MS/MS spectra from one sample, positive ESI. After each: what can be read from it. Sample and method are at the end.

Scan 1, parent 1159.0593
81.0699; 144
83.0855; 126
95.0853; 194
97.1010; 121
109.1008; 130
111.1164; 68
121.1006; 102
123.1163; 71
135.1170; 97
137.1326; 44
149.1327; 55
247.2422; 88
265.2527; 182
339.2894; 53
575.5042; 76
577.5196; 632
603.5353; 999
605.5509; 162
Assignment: Ion formula probably C73H140NO8+. Much of the strong signal is not assigned to this ion. Elutes at 25.2 min. CE 27.5.

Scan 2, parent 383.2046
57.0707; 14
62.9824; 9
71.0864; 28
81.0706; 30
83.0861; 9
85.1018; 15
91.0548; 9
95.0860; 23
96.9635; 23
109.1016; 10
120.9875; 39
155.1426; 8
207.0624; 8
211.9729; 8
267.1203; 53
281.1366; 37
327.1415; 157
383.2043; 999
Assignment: The ion is C18H32NaO7+. Elutes at 25.2 min. CE 27.5.

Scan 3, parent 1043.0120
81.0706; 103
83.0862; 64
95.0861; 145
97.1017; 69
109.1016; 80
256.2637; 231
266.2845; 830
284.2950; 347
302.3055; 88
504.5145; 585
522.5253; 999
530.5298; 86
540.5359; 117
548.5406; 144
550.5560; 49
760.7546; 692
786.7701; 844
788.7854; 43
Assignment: Small ions: 109.1016 C8H13+, 97.1017 C7H13+, 95.0861 C7H11+, 83.0862 C6H11+, 81.0706 C6H9+. Elutes at 25.3 min. CE 27.5.

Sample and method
Organism: Homo sapiens
MS platform: Thermo Q Exactive Orbitrap
Extract: hexane phase (neutral lipids)
Clinical group: healthy
Material: adipose tissue
Run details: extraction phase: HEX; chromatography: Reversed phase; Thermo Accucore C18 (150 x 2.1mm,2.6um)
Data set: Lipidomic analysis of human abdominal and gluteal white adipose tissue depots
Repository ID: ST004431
